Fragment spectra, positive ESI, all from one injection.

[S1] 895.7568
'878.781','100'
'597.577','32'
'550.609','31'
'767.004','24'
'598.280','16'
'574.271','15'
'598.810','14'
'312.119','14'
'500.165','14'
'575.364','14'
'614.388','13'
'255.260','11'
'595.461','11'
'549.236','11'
Ion formula probably C57H100NO6+. The selected precursor is its M+1 isotope peak. Retention time: 22.8 min.

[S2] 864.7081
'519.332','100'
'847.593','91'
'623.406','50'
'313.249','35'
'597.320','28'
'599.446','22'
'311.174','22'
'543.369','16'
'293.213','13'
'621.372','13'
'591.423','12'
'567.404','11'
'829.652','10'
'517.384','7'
Ion formula probably C53H95NNaO6+. Another ion of the same compound would help confirm this. Some main peaks are unassigned, so the spectrum may be mixed. Retention time: 21.4 min.

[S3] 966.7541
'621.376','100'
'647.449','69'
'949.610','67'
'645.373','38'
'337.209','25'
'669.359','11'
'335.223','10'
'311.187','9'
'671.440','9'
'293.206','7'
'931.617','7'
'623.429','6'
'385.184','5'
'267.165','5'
Ion formula probably C63H100NO6+. A better scan would help confirm this. Some main peaks are unassigned, so the spectrum may be mixed. Retention time: 21.0 min.

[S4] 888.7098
'871.569','100'
'595.422','67'
'593.415','27'
'569.382','17'
'543.375','16'
'591.399','14' <C36H56NaO5+>
'337.198','13'
'853.638','11'
'567.359','8'
'335.180','7'
'597.412','6'
'241.185','6'
'621.349','6'
'259.103','6'
Ion formula probably C55H95NNaO6+. Another ion of the same compound would help confirm this. (p = 0.69). Retention time: 20.2 min.

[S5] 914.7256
'897.567','100'
'569.405','54'
'595.433','48'
'621.401','21'
'593.373','17'
'619.381','16'
'337.223','15'
'879.542','11'
'617.422','11' <C38H58NaO5+>
'647.388','9'
'597.425','9' <C39H58NaO3+>
'571.388','8'
'335.190','8'
'311.220','7'
Ion formula probably C57H97NNaO6+. Another ion of the same compound would help confirm this. (p = 0.59). Retention time: 20.4 min.

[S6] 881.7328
'599.547','100' <C39H71N2O2+>
'581.556','16' <C36H73N2O3+>
'525.366','16' <C32H49N2O4+>
'783.725','15'
'863.695','9'
'765.363','9'
'615.639','8' <C43H83O+>
'491.774','8'
'438.871','7'
'617.404','6'
'479.217','6'
'577.312','6'
'616.582','5'
'789.954','5'
Ion formula probably C55H97N2O6+. Another ion of the same compound would help confirm this. (p = 0.55). Retention time: 21.5 min.

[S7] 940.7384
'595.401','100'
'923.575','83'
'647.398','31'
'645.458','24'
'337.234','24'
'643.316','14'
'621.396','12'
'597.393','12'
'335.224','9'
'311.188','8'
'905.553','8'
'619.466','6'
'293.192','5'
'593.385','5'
Ion formula probably C61H98NO6+. Retention time: 20.6 min.

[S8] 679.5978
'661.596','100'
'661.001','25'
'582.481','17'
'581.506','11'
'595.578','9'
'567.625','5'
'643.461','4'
Ion formula probably C41H79N2O5+. Another ion of the same compound would help confirm this. Retention time: 17.8 min.

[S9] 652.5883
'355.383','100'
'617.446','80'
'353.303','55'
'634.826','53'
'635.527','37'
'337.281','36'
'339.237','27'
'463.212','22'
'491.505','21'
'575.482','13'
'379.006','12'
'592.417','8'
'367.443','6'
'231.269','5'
Ion formula probably C40H78NO5+. Some main peaks are unassigned, so the spectrum may be mixed. Retention time: 18.5 min.

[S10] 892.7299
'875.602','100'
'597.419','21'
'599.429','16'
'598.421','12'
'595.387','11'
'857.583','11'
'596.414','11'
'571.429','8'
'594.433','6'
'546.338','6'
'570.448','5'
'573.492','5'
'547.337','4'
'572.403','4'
Ion formula probably C57H98NO6+. A better scan would help confirm this. Some main peaks are unassigned, so the spectrum may be mixed. Retention time: 21.0 min.

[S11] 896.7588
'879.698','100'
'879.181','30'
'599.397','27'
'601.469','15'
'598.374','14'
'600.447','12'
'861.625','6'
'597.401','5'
Ion formula probably C57H100NO6+. The selected precursor is its M+2 isotope peak. Retention time: 21.9 min.

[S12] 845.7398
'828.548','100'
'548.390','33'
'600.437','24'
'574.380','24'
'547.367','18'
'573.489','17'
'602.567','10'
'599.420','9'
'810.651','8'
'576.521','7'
Ion formula probably C53H98NO6+. The selected precursor is its M+1 isotope peak. Retention time: 22.5 min.

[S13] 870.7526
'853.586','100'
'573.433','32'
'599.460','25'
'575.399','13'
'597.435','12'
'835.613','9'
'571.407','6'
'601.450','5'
Ion formula probably C55H100NO6+. A better scan would help confirm this. Some main peaks are unassigned, so the spectrum may be mixed. Retention time: 23.0 min.

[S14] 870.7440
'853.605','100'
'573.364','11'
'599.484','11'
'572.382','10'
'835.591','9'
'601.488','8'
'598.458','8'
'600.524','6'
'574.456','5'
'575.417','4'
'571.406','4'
Ion formula probably C55H98NO6+. The selected precursor is its M+2 isotope peak. Retention time: 21.8 min.

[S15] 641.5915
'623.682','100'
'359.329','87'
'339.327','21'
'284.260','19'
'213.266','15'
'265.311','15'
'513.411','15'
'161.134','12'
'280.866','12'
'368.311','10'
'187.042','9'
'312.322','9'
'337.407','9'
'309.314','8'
Ion formula probably C39H78NO5+. The selected precursor is its M+1 isotope peak. Retention time: 18.7 min.

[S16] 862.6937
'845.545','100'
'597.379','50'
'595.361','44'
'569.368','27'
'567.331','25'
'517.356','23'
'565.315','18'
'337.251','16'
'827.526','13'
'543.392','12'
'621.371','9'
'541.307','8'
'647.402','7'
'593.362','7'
Ion formula probably C53H93NNaO6+. Another ion of the same compound would help confirm this. Some main peaks are unassigned, so the spectrum may be mixed. Retention time: 20.1 min.

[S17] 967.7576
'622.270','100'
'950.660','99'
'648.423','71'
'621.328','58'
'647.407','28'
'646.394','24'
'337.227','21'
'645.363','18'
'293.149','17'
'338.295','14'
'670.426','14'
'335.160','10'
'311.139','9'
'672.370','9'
Ion formula probably C63H100NO6+. The selected precursor is its M+1 isotope peak. Retention time: 21.1 min.

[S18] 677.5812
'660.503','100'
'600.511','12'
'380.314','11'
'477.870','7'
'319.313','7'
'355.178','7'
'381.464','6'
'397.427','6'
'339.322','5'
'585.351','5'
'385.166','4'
Ion formula probably C41H77N2O5+. Another ion of the same compound would help confirm this. Some main peaks are unassigned, so the spectrum may be mixed. Retention time: 16.4 min.

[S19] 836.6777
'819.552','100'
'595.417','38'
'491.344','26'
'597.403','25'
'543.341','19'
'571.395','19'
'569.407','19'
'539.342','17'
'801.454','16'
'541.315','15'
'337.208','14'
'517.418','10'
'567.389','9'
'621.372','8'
Ion formula probably C51H91NNaO6+. Another ion of the same compound would help confirm this. Some main peaks are unassigned, so the spectrum may be mixed. Retention time: 19.9 min.

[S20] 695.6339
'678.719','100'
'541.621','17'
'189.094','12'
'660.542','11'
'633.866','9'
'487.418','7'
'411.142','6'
Reads as inorganic or metal-containing ion. (p = 0.65). Retention time: 17.8 min.

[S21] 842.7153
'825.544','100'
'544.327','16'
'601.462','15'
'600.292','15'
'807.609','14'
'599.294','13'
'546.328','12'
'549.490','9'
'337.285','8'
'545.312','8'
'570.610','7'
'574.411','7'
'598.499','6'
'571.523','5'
Ion formula probably C53H96NO6+. A better scan would help confirm this. Some main peaks are unassigned, so the spectrum may be mixed. Retention time: 21.2 min.

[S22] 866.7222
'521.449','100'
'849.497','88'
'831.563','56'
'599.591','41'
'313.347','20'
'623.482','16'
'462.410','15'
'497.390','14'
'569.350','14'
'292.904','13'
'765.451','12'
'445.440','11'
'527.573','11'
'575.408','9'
Ion formula probably C55H96NO6+. Some main peaks are unassigned, so the spectrum may be mixed. Retention time: 22.0 min.

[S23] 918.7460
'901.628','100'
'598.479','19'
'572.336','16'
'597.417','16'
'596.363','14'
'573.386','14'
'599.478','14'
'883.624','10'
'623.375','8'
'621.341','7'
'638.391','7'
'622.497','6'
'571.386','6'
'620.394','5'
Ion formula probably C59H100NO6+. A better scan would help confirm this. Some main peaks are unassigned, so the spectrum may be mixed. Retention time: 21.1 min.

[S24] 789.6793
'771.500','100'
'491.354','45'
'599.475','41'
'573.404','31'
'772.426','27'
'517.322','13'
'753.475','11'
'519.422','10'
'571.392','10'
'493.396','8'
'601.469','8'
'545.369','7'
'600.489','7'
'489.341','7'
Ion formula probably C49H90NO6+. The selected precursor is its M+1 isotope peak. Retention time: 20.9 min.

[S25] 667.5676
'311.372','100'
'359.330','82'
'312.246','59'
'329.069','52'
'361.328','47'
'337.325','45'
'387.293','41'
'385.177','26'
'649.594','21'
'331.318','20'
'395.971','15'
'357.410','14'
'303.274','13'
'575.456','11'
Ion formula probably C44H75O4+. Some main peaks are unassigned, so the spectrum may be mixed. Retention time: 16.8 min.

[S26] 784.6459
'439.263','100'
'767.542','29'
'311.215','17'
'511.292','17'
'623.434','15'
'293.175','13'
Ion formula probably C47H87NNaO6+. Another ion of the same compound would help confirm this. Some main peaks are unassigned, so the spectrum may be mixed. Retention time: 19.9 min.

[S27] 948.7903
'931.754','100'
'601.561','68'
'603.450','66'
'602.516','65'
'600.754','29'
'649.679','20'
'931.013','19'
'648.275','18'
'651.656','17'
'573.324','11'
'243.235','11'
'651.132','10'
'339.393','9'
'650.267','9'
Ion formula probably C61H104NO6+. The selected precursor is its M+2 isotope peak. (p = 0.59). Retention time: 22.8 min.

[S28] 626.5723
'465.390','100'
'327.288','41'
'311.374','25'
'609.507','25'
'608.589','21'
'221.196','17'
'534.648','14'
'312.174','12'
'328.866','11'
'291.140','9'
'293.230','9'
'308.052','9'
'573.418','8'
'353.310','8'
Ion formula probably C38H76NO5+. Some main peaks are unassigned, so the spectrum may be mixed. Retention time: 18.3 min.

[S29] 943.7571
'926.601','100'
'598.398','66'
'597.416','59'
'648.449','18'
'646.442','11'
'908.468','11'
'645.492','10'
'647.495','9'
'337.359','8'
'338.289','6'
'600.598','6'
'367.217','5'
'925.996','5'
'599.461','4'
Ion formula probably C61H100NO6+. The selected precursor is its M+1 isotope peak. (p = 0.63). Retention time: 21.1 min.

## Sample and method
Organism: Mus musculus
MS platform: LTQ-FT Thermo Scientific
Sample: method: phospholipid positive mode LC-MS, FT-ICR; treatment: fasted, normal chow diet; genotype: wild type; material: hepatocyte lipid droplets
Project: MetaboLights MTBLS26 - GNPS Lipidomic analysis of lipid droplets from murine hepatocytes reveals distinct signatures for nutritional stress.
Tags: murine
